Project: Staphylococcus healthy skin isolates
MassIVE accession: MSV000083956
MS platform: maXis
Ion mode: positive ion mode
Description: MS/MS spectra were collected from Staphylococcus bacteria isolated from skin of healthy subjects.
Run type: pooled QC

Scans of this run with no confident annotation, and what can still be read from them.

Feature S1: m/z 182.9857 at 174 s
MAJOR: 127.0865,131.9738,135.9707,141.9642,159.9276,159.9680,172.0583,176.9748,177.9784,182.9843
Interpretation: Likely inorganic or metal-containing ion. This scan alone may not settle the call. (p = 0.75)

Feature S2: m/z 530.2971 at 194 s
MAJOR: 127.0851,155.0817 [C7H11N2O2+],229.1535 [C11H21N2O3+],530.2997 [C27H40N5O6+ (precursor)]
MINOR: 127.0451,230.1363 [C11H20NO4+],230.1586,284.1426 [C21H18N+],285.1416,376.1892
Interpretation: Tentatively CCC(C)C(NC(=O)C1CCCN1C(=O)C(Cc1ccccc1)NC(=O)C1CCCN1C(=O)CN)C(=O)O or a related isomer (C27H39N5O6, [M+H]+). This scan alone may not settle the call. (p = 0.51).
Possible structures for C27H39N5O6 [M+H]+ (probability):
- CCC(C)C(NC(=O)C1CCCN1C(=O)C(Cc1ccccc1)NC(=O)C1CCCN1C(=O)CN)C(=O)O: 0.24
- CC(C)CC(NC(=O)C1CCCN1C(=O)C(Cc1ccccc1)NC(=O)C1CCCN1C(=O)CN)C(=O)O: 0.14
- none of these: 0.62

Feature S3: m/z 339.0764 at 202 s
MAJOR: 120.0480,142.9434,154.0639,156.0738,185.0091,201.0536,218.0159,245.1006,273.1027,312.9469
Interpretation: Ion formula probably C13H15N4O5S+. This scan alone may not settle the call.

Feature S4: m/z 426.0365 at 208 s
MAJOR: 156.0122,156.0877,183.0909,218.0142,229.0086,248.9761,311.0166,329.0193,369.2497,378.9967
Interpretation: Tentative formulas, best first: C12H17N3O10PS+ 0.13.

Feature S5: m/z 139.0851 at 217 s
MAJOR: 121.0739 [C7H9N2+],139.0870 [C7H11N2O+ (precursor)]
MINOR: 88.0116,92.0567
Interpretation: Ion C7H11N2O+, likely [M+H]+ of C7H10N2O; structure open. This scan alone may not settle the call. (p = 0.85).
Possible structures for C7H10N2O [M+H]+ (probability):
- (3-amino-1H-azepin-4-yl)methanol, NC1=CNC=CC=C1CO: 0.22
- 2,3,3a,4-tetrahydro-1H-indazol-4-ol, OC1C=CC=C2NNCC21: 0.09
- [2-(methylamino)-3-pyridinyl]methanol, CNc1ncccc1CO: 0.08
- none of these: 0.61

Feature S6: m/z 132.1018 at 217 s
MAJOR: 86.0971 [C5H12N+],132.1031 [C6H14NO2+ (precursor)]
MINOR: 114.0598
Interpretation: Ion C6H14NO2+, likely [M+H]+ of C6H13NO2; structure open. (p = 0.98).
Possible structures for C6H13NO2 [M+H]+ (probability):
- Isoleucine, CCC(C)C(N)C(=O)O: 0.22
- Leucine, CC(C)CC(N)C(=O)O: 0.12
- Norleucine, CCCCC(N)C(=O)O: 0.04
- none of these: 0.62

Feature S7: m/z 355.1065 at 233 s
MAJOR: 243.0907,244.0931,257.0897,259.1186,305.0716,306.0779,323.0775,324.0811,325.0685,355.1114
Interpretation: Tentative formulas, best first: C14H19N4O5S+ 0.11.

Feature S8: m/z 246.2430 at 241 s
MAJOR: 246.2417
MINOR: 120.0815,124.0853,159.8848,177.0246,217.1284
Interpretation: Ion formula probably C14H32NO2+. This scan alone may not settle the call.

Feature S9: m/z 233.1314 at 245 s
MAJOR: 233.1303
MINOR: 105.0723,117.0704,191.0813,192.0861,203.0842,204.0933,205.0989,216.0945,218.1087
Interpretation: Composition C18H17+; not identified further. This scan alone may not settle the call.

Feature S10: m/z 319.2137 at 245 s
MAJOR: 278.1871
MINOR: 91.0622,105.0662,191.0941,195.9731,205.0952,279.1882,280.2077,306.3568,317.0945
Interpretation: Tentative formulas, best first: C22H27N2+ 0.22.

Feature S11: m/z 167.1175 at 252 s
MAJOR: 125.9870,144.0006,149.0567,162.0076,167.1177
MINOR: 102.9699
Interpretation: Ion formula probably C9H15N2O+.

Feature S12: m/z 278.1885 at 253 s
MAJOR: 233.1325 [C18H17+],278.1894 [C20H24N+ (precursor)]
MINOR: 91.0536 [C7H7+],105.0717,117.0708 [C9H9+],191.0827,205.1017 [C16H13+],207.1170 [C16H15+],218.1043,234.1347
Interpretation: Composition C20H24N+; not identified further. This scan alone may not settle the call. (p = 0.93)

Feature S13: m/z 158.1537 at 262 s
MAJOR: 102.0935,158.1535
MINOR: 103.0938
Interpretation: Composition C9H20NO+; not identified further. This scan alone may not settle the call.

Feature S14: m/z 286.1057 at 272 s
MAJOR: 184.1114 [C13H14N+],268.0963 [C16H14NO3+],286.1039 [C16H16NO4+ (precursor)]
MINOR: 113.0606 [C6H9O2+],160.1073,208.9155,211.1448,212.1034,269.0600,269.0948
Interpretation: Ion formula probably C16H16NO4+. This scan alone may not settle the call. (p = 0.84).
Possible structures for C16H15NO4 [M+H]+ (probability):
- Coumarin 343, O=C(O)c1cc2cc3c4c(c2oc1=O)CCCN4CCC3: 0.11
- none of these: 0.89

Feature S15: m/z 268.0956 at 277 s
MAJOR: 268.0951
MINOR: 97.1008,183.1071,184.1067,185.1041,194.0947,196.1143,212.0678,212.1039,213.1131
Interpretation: Composition C16H14NO3+; not identified further. This scan alone may not settle the call.

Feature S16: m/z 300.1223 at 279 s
MAJOR: 268.0953 [C16H14NO3+],269.1007,286.1064 [C16H16NO4+],300.1202 [C17H18NO4+ (precursor)]
MINOR: 184.1171,212.1003,287.1006
Interpretation: Ion C17H18NO4+, likely [M+H]+ of C17H17NO4; structure open. This scan alone may not settle the call. (p = 0.93).
Possible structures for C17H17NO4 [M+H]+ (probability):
- COC(=O)c1cc2cc3c4c(c2oc1=O)CCCN4CCC3 (in silico): 0.18
- none of these: 0.82

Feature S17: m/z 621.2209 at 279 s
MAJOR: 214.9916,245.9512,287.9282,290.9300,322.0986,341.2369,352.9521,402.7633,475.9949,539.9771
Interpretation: Ion formula probably C34H34N2NaO8+. This scan alone may not settle the call. Some main peaks are unassigned, so the spectrum may be mixed.

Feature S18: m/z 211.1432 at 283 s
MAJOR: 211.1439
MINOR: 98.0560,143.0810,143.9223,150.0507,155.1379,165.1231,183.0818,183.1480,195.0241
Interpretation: Ion C11H19N2O2+, likely [M+H]+ of C11H18N2O2; structure open.

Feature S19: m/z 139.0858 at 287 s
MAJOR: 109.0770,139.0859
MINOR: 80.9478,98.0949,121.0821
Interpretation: Composition C7H11N2O+; not identified further. This scan alone may not settle the call.

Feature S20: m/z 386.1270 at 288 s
MAJOR: 229.1084 [C12H13N4O+],230.1020,386.1284 [C18H20N5O3S+ (precursor)]
MINOR: 155.9752,189.0525,211.1444,228.0938,231.1288,305.0997 [C17H13N4O2+],320.1415
Interpretation: Ion C18H20N5O3S+, likely [M+H]+ of C18H19N5O3S; structure open. This scan alone may not settle the call. (p = 0.78).
Possible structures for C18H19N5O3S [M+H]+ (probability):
- Nc1ccc(S(=O)(=O)Nc2nc3ccccc3nc2N2CCOCC2)cc1: 0.24
- none of these: 0.76

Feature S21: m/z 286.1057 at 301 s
MAJOR: 268.0976 [C16H14NO3+],269.0917,269.1070,284.2574,286.1070 [C16H16NO4+ (precursor)]
MINOR: 85.0613,184.1121 [C13H14N+],268.0445
Interpretation: Likely Coumarin 343, O=C(O)c1cc2cc3c4c(c2oc1=O)CCCN4CCC3 (C16H15NO4, [M+H]+). This scan alone may not settle the call. (p = 0.76).
Possible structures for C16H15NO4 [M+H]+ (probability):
- Coumarin 343, O=C(O)c1cc2cc3c4c(c2oc1=O)CCCN4CCC3: 0.76
- none of these: 0.24

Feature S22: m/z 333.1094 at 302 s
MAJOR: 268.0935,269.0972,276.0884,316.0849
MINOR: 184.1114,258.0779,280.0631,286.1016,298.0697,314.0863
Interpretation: Likely metal adduct ion. (p = 0.62)

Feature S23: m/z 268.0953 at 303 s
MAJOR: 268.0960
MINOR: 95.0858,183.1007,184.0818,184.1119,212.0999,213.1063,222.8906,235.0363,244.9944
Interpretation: Composition C16H14NO3+; not identified further. This scan alone may not settle the call.

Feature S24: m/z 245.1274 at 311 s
MAJOR: 124.0878,189.0565,217.1345 [C13H17N2O+],245.1260 [C14H17N2O2+ (precursor)]
MINOR: 240.9691
Interpretation: Ion formula probably C14H17N2O2+. This scan alone may not settle the call. (p = 0.76).
Possible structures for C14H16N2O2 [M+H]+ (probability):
- cyclo(L-Phe-D-Pro), O=C1NC(Cc2ccccc2)C(=O)N2CCCC12: 0.35
- none of these: 0.65

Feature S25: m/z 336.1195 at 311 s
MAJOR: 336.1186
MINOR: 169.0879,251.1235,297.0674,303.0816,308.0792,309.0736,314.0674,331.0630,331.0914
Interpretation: Ion formula probably C18H19NNaO4+. Another ion of the same compound would help confirm this.

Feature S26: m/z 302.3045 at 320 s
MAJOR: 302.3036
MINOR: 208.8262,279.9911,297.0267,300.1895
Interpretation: Ion formula probably C18H40NO2+.

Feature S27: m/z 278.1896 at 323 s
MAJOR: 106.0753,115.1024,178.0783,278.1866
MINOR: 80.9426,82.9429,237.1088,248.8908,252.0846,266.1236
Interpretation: Ion formula probably C20H24N+. This scan alone may not settle the call.

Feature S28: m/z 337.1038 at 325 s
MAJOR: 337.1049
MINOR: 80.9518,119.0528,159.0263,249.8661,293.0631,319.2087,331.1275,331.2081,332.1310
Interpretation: Composition C18H18NaO5+; not identified further. Another ion of the same compound would help confirm this.

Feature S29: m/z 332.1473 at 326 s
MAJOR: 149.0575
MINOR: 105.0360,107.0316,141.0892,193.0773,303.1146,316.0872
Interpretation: Composition C18H22NO5+; not identified further. This scan alone may not settle the call. Some main peaks are unassigned, so the spectrum may be mixed.

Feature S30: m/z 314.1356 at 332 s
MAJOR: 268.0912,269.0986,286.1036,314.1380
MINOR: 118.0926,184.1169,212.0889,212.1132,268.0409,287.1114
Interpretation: Ion formula probably C18H20NO4+. This scan alone may not settle the call. Some main peaks are unassigned, so the spectrum may be mixed.

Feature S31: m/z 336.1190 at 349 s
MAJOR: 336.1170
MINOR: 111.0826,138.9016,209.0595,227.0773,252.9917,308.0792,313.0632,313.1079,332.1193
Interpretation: Ion formula probably C18H19NNaO4+. Another ion of the same compound would help confirm this.

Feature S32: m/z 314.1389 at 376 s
MAJOR: 268.0970 [C16H14NO3+],271.0859,286.1092 [C16H16NO4+]
MINOR: 127.0940,132.0860,183.0298,198.8493,230.0461 [C12H8NO4+],231.0685,253.0321
Interpretation: [M+H]+ of C18H19NO4; best candidate, uncertain: Coumarin 314, CCOC(=O)c1cc2cc3c4c(c2oc1=O)CCCN4CCC3. (p = 0.64).
Possible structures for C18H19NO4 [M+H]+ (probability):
- Coumarin 314, CCOC(=O)c1cc2cc3c4c(c2oc1=O)CCCN4CCC3: 0.64
- none of these: 0.36

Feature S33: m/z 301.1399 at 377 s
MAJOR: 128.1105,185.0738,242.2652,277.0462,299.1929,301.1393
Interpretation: Ion formula probably C16H22NaO4+. This scan alone may not settle the call. Some main peaks are unassigned, so the spectrum may be mixed.

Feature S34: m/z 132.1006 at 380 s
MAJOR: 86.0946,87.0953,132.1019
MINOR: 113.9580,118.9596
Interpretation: Ion C6H14NO2+, likely [M+H]+ of C6H13NO2; structure open.
